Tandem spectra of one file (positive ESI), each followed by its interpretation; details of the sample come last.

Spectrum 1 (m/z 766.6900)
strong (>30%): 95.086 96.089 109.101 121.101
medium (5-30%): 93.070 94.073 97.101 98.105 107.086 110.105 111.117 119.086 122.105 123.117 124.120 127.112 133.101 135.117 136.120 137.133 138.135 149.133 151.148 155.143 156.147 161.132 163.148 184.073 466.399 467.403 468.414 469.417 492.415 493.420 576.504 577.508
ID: Ion formula probably C47H92NO6+. tR 67.1 min.
Peaks: 184.073 C9H12O4+• | 163.148 C12H19+ | 155.143 C10H19O+ | 151.148 C11H19+ | 149.133 C11H17+ | 137.133 C10H17+ | 135.117 C10H15+ | 133.101 C10H13+ | 127.112 C8H15O+ | 123.117 C9H15+ | 121.101 C9H13+ | 119.086 C9H11+ | 111.117 C8H15+ | 109.101 C8H13+ | 107.086 C8H11+ | 97.101 C7H13+ | 95.086 C7H11+ | 93.070 C7H9+

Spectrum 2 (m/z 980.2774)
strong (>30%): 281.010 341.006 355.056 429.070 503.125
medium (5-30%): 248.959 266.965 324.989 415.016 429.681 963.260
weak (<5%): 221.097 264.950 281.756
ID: Reads as siloxane background ion. This scan alone may not settle the call. (p = 0.93). tR 66.8 min.

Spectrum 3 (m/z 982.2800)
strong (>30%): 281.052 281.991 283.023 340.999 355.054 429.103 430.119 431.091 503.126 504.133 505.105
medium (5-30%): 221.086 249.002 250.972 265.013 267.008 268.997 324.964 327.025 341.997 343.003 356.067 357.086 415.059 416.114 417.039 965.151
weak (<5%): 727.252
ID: Reads as siloxane background ion. This scan alone may not settle the call. (p = 0.93). tR 66.8 min.

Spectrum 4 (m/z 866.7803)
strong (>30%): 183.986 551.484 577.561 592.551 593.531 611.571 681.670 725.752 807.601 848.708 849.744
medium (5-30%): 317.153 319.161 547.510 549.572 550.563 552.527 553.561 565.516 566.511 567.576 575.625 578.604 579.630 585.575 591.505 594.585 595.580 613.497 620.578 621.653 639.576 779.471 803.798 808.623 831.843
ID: Ion formula probably C53H104NO7+. Another ion of the same compound would help confirm this. tR 66.2 min.

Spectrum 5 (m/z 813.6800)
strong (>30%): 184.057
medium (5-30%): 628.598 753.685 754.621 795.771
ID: Ion formula probably C47H94N2O6P+. This scan alone may not settle the call. Some main peaks are unassigned, so the spectrum may be mixed. tR 66.0 min.

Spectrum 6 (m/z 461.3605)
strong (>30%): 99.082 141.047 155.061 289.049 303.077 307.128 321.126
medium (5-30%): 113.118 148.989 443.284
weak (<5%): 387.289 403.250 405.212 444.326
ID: Ion formula C29H49O4+; adduct and structure open. This scan alone may not settle the call. Some main peaks are unassigned, so the spectrum may be mixed. tR 66.6 min.

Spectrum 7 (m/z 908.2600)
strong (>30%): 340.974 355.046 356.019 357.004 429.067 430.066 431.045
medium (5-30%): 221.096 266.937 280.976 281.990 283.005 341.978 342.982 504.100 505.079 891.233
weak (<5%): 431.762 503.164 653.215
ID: Reads as siloxane background ion. This scan alone may not settle the call. (p = 0.93). tR 65.8 min.

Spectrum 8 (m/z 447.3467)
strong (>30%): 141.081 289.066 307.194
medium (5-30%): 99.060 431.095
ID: Ion formula probably C28H47O4+. Some main peaks are unassigned, so the spectrum may be mixed. tR 66.0 min.

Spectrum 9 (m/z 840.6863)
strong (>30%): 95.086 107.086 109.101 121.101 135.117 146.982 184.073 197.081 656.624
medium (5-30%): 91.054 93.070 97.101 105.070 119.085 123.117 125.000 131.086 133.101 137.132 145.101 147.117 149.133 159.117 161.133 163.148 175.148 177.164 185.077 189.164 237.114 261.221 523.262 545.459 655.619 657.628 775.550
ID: Small ions: 163.148 C12H19+, 161.133 C12H17+, 159.117 C12H15+, 149.133 C11H17+, 147.117 C11H15+, 145.101 C11H13+, 137.132 C10H17+, 135.117 C10H15+, 133.101 C10H13+, 131.086 C10H11+, 123.117 C9H15+, 121.101 C9H13+, 119.085 C9H11+, 109.101 C8H13+, 107.086 C8H11+, 105.070 C8H9+, 97.101 C7H13+, 95.086 C7H11+, 93.070 C7H9+, 91.054 C7H7+. tR 66.9 min.

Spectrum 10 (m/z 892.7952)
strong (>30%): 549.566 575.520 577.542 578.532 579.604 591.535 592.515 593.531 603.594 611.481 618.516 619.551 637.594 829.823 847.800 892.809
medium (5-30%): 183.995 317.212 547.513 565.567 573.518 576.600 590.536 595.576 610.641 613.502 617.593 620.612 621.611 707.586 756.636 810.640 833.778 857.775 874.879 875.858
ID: Ion formula probably C55H106NO7+. Another ion of the same compound would help confirm this. tR 66.3 min.

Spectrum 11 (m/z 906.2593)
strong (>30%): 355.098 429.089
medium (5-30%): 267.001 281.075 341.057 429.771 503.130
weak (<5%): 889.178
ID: Reads as siloxane background ion. (p = 0.95). tR 65.7 min.

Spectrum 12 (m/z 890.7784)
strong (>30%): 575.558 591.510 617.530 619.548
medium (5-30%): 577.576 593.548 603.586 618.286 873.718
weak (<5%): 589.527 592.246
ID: Ion formula C55H104NO7+; adduct and structure open. This scan alone may not settle the call. tR 66.8 min.

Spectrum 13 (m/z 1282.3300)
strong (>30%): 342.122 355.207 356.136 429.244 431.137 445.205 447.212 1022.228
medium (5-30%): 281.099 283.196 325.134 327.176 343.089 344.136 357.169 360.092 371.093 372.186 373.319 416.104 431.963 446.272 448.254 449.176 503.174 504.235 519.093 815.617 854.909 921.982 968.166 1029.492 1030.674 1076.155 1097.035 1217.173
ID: Ion formula probably C63H58Cl2N9O17+. (p = 0.78). tR 65.6 min.
Peaks: 1076.155 C50H36Cl2N7O17+

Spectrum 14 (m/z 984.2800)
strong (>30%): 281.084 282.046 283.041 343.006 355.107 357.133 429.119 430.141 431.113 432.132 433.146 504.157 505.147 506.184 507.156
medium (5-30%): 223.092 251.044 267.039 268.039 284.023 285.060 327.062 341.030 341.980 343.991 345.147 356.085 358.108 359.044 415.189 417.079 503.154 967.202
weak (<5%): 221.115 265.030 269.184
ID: Reads as siloxane background ion. This scan alone may not settle the call. (p = 0.93). tR 66.9 min.

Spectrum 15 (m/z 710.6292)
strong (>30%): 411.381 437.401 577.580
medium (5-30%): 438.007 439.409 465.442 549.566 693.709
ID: Ion formula C43H84NO6+; adduct and structure open. Likely class: Glycerolipids. This scan alone may not settle the call. (p = 0.97). tR 65.6 min.
Peaks: 437.401 C28H53O3+

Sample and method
Sample origin: Mus musculus
MS platform: LTQ Orbitrap Velos
Preparation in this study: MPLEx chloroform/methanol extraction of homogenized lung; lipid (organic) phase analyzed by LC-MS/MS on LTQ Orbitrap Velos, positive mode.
Time: 2 days
Material: lung
Method: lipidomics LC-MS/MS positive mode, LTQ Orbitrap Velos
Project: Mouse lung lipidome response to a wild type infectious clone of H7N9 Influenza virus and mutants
Keywords: omics, lipidomics, H7N9
